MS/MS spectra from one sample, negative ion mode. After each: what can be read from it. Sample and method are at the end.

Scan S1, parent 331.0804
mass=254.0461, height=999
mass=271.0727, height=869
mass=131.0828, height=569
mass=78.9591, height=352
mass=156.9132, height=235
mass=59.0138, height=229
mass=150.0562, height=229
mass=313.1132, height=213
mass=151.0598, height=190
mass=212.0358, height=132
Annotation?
Low-mass fragments fit 131.0828 C5H11N2O2-, 59.0138 C2H3O2-. Energy setting: 27.5.

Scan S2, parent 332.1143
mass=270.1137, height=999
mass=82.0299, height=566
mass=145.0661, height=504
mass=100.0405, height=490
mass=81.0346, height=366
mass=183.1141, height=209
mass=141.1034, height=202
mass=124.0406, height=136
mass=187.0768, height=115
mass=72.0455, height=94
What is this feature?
Ion formula probably C17H18NO6-. Energy setting: 27.5.
Fragment ions: 270.1137 C16H16NO3- loss of CH2O3 | 187.0768 C12H11O2- | 145.0661 C10H9O- | 124.0406 C6H6NO2- | 100.0405 C4H6NO2- | 82.0299 C4H4NO- | 81.0346 C5H5O- | 72.0455 C3H6NO-

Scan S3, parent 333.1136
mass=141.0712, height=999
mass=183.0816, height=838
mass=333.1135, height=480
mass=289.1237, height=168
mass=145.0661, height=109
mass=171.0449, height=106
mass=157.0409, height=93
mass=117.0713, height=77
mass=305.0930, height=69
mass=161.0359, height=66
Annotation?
Ion C21H17O4-, likely [M-H]- of C21H18O4; structure open. Energy setting: 27.5.
Fragment ions: 333.1135 C21H17O4- (precursor) | 289.1237 C20H17O2- loss of CO2 | 183.0816 C13H11O- | 171.0449 C11H7O2- | 145.0661 C10H9O- | 141.0712 C11H9- | 117.0713 C9H9-

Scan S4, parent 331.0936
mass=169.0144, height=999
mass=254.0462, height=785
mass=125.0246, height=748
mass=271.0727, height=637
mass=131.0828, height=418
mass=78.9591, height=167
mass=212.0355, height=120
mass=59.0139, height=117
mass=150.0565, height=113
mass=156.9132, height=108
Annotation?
Ion formula probably C16H15N2O6-. Energy setting: 27.5.
Fragment ions: 271.0727 C14H11N2O4- loss of C2H4O2 | 254.0462 C14H8NO4- loss of C2H7NO2 | 169.0144 C7H5O5- | 150.0565 C8H8NO2- | 125.0246 C6H5O3- | 59.0139 C2H3O2-

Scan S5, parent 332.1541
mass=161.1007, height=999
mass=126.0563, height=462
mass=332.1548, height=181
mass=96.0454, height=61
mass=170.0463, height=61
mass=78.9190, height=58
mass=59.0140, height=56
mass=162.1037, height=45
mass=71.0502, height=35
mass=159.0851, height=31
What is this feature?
Ranked ion formulas (unconfirmed): C15H26NO5S- (score 0.79, explains 82%). The first would be C15H27NO5S as [M-H]-. Assuming C15H26NO5S-: fragments: 170.0463 C7H8NO4-, 161.1007 C8H17OS-, 126.0563 C6H8NO2-, 96.0454 C5H6NO-, 59.0140 C2H3O2-. Energy setting: 27.5.

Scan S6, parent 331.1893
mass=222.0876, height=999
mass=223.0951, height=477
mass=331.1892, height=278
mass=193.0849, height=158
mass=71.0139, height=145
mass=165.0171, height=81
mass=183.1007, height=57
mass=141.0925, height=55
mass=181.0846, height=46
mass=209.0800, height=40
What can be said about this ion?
Low-mass fragments fit 141.0925 C8H13O2-, 71.0139 C3H3O2-. Energy setting: 27.5.

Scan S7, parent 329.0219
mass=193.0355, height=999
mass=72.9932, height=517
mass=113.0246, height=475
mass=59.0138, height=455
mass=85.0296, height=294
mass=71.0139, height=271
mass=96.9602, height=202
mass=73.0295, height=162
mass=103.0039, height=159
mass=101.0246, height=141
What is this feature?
Low-mass fragments fit 113.0246 C5H5O3-, 103.0039 C3H3O4-, 101.0246 C4H5O3-, 85.0296 C4H5O2-, 73.0295 C3H5O2-, 72.9932 C2HO3-, 71.0139 C3H3O2-, 59.0138 C2H3O2-. Energy setting: 27.5.

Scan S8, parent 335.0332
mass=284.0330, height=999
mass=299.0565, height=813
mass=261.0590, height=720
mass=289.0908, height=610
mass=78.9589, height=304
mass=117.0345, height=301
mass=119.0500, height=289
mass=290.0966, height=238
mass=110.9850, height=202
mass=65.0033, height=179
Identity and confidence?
Ion formula C16H12ClO6-; adduct and structure open. Energy setting: 27.5.

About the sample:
Study organism: Scutellaria barbata
Mass spectrometer: Q Exactive
Title: Reference metabolome of Scutellaria barbata, several tissues, redundant spectra removed
